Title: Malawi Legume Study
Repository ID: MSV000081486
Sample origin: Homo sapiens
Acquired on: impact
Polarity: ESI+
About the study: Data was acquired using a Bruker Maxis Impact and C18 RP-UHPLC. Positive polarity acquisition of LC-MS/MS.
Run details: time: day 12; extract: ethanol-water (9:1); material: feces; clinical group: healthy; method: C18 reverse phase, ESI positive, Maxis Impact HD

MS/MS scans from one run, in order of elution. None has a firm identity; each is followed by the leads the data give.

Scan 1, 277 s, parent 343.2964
strong (>30%): 240.233 [C15H30NO+]
medium (5-30%): 85.027 163.074 [C10H11O2+] 241.233 257.080 341.255 343.296 [C19H39N2O3+ (precursor)]
weak (<5%): 76.997 139.077 144.104 241.203 243.240 245.108 292.922
Interpretation: The ion is C19H39N2O3+. This scan alone may not settle the call. Confidence 0.95.

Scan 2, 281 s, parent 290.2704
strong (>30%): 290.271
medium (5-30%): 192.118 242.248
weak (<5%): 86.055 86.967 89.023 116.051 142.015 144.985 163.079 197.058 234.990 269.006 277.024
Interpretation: Best ion formula, uncertain: C16H36NO3+. This scan alone may not settle the call.

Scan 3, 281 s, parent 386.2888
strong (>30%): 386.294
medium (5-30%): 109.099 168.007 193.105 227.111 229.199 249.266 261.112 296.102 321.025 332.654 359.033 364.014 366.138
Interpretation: Best ion formula, uncertain: C21H40NO5+. This scan alone may not settle the call.

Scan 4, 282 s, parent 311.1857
strong (>30%): 209.116 [C12H17O3+] 237.113 [C13H17O4+ (C4H10O lost)] 238.116 255.125 [C13H19O5+ (C4H8 lost)] 311.184 [C17H27O5+ (precursor)]
medium (5-30%): 86.037 142.140 153.054 [C8H9O3+] 163.117 220.905 237.146 256.126 281.023 293.179
Interpretation: Best ion formula, uncertain: C17H27O5+. Confidence 0.68.

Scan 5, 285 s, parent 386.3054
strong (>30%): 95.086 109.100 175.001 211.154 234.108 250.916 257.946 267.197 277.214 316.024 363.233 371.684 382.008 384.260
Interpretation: Best ion formula, uncertain: C25H40NO2+.

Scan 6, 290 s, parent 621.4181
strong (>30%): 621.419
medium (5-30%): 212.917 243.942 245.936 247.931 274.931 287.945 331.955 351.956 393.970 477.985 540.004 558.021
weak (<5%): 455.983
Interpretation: The ion is C30H62NaO11+. This ion alone may not settle the call.

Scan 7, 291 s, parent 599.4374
strong (>30%): 117.090 [C6H13O2+] 175.133 [C9H19O3+] 233.175 [C12H25O4+]
medium (5-30%): 99.082 [C6H11O+] 115.072 118.094 149.060 [C9H9O2+] 234.180 291.221 349.257 [C18H37O6+] 392.981 423.062 580.854 599.433 [C30H63O11+ (precursor)]
Interpretation: [M+H]+ of C30H62O11; best candidate, uncertain: PPG (10), CC(O)COC(C)COC(C)COC(C)COC(C)COC(C)COC(C)COC(C)COC(C)COC(C)CO. Confidence 0.58.
Ranked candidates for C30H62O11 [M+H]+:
  PPG (10), CC(O)COC(C)COC(C)COC(C)COC(C)COC(C)COC(C)COC(C)COC(C)COC(C)CO 0.58
  CC(O)COC(C)COC(C)COC(C)COC(C)COCC(C)OCC(C)OCC(C)OCC(C)OCC(C)O 0.17
  none of these 0.25

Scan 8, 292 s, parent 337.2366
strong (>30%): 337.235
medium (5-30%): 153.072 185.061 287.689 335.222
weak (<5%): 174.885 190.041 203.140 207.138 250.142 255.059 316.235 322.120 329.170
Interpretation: Best ion formula, uncertain: C20H33O4+. This scan alone may not settle the call.

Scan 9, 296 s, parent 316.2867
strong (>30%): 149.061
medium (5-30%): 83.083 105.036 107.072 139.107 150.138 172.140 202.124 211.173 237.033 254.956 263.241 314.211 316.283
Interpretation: Best ion formula, uncertain: C18H38NO3+. This scan alone may not settle the call.

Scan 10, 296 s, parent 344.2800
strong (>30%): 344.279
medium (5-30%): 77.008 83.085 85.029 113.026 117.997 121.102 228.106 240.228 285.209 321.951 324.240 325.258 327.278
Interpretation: Best ion formula, uncertain: C19H38NO4+.

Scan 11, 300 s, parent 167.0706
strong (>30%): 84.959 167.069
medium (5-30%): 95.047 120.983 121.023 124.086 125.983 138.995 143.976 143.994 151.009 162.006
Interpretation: Best ion formula, uncertain: C9H11O3+. Some main peaks are unassigned, so the spectrum may be mixed.

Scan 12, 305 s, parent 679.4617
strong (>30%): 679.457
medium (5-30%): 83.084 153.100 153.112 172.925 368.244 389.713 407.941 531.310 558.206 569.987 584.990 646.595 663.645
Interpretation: Best ion formula, uncertain: C33H68NaO12+. This ion alone may not settle the call.

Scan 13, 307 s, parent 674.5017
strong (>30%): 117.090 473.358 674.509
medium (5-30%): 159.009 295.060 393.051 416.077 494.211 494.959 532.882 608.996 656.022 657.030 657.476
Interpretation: Best ion formula, uncertain: C33H72NO12+. This scan alone may not settle the call.

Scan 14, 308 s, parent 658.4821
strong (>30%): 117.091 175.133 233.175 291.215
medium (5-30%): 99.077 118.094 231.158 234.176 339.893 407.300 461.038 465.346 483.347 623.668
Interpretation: Formula candidates: C35H68N3O6S+ (68% of fragment height). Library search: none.

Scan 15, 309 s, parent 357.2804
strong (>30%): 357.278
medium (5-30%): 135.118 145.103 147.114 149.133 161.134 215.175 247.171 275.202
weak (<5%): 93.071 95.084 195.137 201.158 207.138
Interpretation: Best ion formula, uncertain: C24H37O2+.

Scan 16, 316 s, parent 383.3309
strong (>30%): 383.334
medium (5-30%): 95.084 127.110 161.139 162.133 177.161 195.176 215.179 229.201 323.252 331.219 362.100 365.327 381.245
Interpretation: The ion is C27H43O+. This scan alone may not settle the call.

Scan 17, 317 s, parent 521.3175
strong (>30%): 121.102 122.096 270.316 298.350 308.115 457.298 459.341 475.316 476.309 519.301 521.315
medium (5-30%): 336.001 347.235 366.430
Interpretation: Low-mass fragments fit 122.096 C8H12N+, 121.102 C9H13+. No formula scored well. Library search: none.

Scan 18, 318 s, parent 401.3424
strong (>30%): 383.332 [C27H43O+ (H2O lost)]
medium (5-30%): 121.103 127.112 [C8H15O+] 147.118 149.132 [C11H17+] 187.154 309.947 318.112 365.322 [C27H41+ (2 H2O lost)] 373.221 383.284 384.345 399.174 401.342 [C27H45O2+ (precursor)]
Interpretation: Likely formula C27H44O2 ([M+H]+, ion C27H45O2+). Confidence 0.73.
Ranked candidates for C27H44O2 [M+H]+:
  alfacalcidol, C=C1C(=CC=C2CCCC3(C)C2CCC3C(C)CCCC(C)C)CC(O)CC1O 0.45
  cholesta-5,7-dien-3beta,25-diol, CC(CCCC(C)(C)O)C1CCC2C3=CC=C4CC(O)CCC4(C)C3CCC21C 0.07
  7-Dehydrocholesterol 5,6-oxide, CC(C)CCCC(C)C1CCC2C3=CC4OC45CC(O)CCC5(C)C3CCC21C 0.06
  3beta-hydroxy-5-cholesten-26-al, CC(C=O)CCCC(C)C1CCC2C3CC=C4CC(O)CCC4(C)C3CCC12C 0.04
  none of these 0.38

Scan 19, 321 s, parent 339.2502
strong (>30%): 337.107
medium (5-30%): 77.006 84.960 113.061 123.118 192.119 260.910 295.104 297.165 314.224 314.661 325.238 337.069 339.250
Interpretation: Best ion formula, uncertain: C18H36NaO4+. This scan alone may not settle the call. Some main peaks are unassigned, so the spectrum may be mixed.

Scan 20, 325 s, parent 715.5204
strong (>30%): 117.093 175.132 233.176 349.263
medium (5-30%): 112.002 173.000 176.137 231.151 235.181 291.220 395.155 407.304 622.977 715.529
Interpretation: The ion is C36H75O13+. Some main peaks are unassigned, so the spectrum may be mixed.

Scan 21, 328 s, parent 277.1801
strong (>30%): 147.045 [C9H7O2+] 165.054 [C9H9O3+] 221.117 [C13H17O3+ (C4H8 lost)]
medium (5-30%): 100.990 117.070 [C9H9+] 137.102 173.009 179.125 203.108 [C13H15O2+ (C4H10O lost)] 229.153 233.931 254.140 256.166 259.174
Interpretation: The ion is C17H25O3+. This scan alone may not settle the call. Confidence 0.93.
Ranked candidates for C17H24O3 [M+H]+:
  shogaol, CCCCCC=CC(=O)CCc1ccc(O)c(OC)c1 0.05
  1-(4-hydroxy-3-methoxyphenyl)dec-5-en-4-one, CCCCC=CC(=O)CCCc1ccc(O)c(OC)c1 0.03
  1-(4-hydroxy-3-methoxyphenyl)dec-7-en-3-one, CCC=CCCCC(=O)CCc1ccc(O)c(OC)c1 0.03
  none of these 0.89

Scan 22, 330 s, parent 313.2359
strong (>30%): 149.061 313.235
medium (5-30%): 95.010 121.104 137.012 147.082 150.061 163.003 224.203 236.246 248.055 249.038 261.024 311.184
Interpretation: Best ion formula, uncertain: C18H33O4+. This scan alone may not settle the call.

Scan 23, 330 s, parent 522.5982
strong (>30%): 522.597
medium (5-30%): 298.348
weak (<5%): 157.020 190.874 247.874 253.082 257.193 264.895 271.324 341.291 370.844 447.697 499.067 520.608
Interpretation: Best ion formula, uncertain: C36H76N+.

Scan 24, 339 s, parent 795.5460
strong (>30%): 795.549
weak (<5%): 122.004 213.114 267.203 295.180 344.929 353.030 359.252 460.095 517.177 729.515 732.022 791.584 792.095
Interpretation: Best ion formula, uncertain: C39H80NaO14+. This ion alone may not settle the call.

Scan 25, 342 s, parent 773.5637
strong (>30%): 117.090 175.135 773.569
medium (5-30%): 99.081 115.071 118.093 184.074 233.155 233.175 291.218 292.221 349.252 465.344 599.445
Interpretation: Best ion formula, uncertain: C39H81O14+.

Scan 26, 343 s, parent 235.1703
strong (>30%): 235.171 [C15H23O2+ (precursor)]
medium (5-30%): 179.106 [C11H15O2+ (C4H8 lost)]
weak (<5%): 85.097 125.030 132.959 139.112 [C9H15O+ (C6H8O lost)] 180.109 183.161 188.980 201.147 201.919 211.969 224.971
Interpretation: Best ion formula, uncertain: C15H23O2+. Confidence 0.55.

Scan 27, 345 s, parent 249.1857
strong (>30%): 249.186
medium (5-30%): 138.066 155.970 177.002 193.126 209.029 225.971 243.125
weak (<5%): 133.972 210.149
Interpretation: Best ion formula, uncertain: C16H25O2+. This scan alone may not settle the call.

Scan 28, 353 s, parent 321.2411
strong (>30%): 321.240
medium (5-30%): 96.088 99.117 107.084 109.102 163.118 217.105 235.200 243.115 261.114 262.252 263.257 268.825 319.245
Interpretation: Best ion formula, uncertain: C20H33O3+. This scan alone may not settle the call.

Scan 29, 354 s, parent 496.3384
strong (>30%): 184.072 [C5H15NO4P+] 494.563
medium (5-30%): 86.097 [C5H12N+] 121.029 [C7H5O2+] 204.001 264.900 270.281 [C17H36NO+] 270.316 [C18H40N+] 279.154 290.840 409.188 437.196 493.306 496.342 [C24H51NO7P+ (precursor)]
Interpretation: Best ion formula, uncertain: C24H51NO7P+. Class: Glycerophospholipids. Confidence 0.82.
